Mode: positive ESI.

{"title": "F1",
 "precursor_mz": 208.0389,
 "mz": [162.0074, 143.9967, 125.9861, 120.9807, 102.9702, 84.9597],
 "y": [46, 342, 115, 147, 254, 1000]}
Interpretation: Probably not a sample metabolite as such: calcium adduct ion, CaC7H10N3O2+. Retention time: 4.2 min.

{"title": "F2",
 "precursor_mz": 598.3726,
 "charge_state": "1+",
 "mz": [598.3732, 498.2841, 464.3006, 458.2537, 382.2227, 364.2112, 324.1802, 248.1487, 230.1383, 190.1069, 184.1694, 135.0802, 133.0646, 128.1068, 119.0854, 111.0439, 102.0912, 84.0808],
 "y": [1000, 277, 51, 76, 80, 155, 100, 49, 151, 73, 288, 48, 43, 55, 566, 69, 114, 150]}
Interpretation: Candidate ion formulas, none certain: C35H52NO7+, score 0.80. Under C35H52NO7+: fragments: 498.2841 C29H40NO6+, 364.2112 C20H30NO5+, 184.1694 C11H22NO+, 119.0854 C9H11+. Retention time: 4.2 min.

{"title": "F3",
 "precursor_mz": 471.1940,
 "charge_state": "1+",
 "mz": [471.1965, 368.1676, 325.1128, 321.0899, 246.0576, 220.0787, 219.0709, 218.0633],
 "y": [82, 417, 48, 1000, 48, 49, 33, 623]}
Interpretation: Fragment formulas: 321.0899 C15H17N2O4S+, 218.0633 C12H12NOS+. Ion C25H31N2O5S+, likely [M+H]+ of C25H30N2O5S; structure open. Retention time: 4.1 min.

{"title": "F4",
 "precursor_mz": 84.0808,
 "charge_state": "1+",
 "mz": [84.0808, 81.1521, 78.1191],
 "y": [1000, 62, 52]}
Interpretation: Best ion formula, uncertain: C5H10N+. This scan alone may not settle the call. Retention time: 3.7 min.

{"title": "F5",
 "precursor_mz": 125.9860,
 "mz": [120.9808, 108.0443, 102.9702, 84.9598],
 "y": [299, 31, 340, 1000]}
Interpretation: Probably not a sample metabolite as such: calcium adduct ion, CaC3H4NO2+. Retention time: 3.7 min.

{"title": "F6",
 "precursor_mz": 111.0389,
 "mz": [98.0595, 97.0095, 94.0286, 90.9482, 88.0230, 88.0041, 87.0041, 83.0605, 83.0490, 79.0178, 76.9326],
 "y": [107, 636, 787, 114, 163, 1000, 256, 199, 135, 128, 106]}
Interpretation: Unknown. Retention time: 4.0 min.

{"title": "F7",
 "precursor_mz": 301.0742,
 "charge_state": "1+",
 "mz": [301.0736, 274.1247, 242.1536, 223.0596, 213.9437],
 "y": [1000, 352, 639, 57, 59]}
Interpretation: Best ion formula, uncertain: C18H15NaOP+. Another ion of the same compound would help confirm this. Retention time: 3.8 min.

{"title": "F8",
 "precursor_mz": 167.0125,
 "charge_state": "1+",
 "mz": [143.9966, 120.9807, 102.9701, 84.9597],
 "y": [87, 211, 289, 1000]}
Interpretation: Likely inorganic or metal-containing ion. Retention time: 3.9 min.

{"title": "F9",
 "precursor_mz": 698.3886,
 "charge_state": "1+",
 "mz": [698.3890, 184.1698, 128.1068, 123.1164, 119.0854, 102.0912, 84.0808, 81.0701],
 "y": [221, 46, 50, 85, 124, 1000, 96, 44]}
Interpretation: Low-mass fragments fit 128.1068 C7H14NO+, 123.1164 C9H15+, 119.0854 C9H11+, 102.0912 C5H12NO+, 84.0808 C5H10N+. Candidate ion formulas, none certain: C39H56NO10+, score 0.62. Retention time: 4.2 min.

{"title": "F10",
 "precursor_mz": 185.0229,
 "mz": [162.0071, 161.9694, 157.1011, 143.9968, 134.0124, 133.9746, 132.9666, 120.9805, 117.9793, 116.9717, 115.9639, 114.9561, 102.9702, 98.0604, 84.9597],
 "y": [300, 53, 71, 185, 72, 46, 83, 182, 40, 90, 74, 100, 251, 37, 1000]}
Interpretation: Probably not a sample metabolite as such: calcium adduct ion, CaC5H9N2O3+. Retention time: 3.9 min.

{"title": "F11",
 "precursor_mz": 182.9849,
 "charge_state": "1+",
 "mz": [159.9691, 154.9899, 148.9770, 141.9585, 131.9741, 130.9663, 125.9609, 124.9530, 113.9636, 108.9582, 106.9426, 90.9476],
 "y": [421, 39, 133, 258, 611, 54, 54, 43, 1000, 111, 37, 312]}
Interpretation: Probably not a sample metabolite as such: iron adduct ion, FeC5H7N2O2+. Retention time: 4.1 min.

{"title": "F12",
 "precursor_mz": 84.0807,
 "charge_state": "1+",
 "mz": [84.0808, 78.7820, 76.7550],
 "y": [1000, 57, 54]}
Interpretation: The ion is C5H10N+. This scan alone may not settle the call. Retention time: 3.5 min.

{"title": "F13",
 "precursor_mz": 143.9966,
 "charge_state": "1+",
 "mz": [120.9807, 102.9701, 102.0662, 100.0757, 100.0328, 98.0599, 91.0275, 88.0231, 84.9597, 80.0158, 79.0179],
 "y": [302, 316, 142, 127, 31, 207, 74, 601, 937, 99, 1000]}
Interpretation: Probably not a sample metabolite as such: calcium adduct ion, CaC3H6NO3+. Retention time: 3.8 min.

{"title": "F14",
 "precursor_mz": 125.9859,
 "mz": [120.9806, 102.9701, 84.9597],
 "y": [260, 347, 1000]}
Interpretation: Probably not a sample metabolite as such: calcium adduct ion, CaC3H4NO2+. Retention time: 4.4 min.

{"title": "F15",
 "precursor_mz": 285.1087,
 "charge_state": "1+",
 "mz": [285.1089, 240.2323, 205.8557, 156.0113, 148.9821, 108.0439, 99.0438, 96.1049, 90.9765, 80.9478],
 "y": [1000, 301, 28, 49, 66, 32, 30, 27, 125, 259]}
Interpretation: The ion is C15H18NaO4+. Another ion of the same compound would help confirm this. Retention time: 4.1 min.

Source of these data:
Species: Homo sapiens
Acquired on: Q Exactive
This injection: method: C18 reverse phase, ESI positive, Q Exactive; material: tooth powder; clinical group: no disease reported; extract: methanol-water (1:1)
Study: phase2 1000 teeth
Accession: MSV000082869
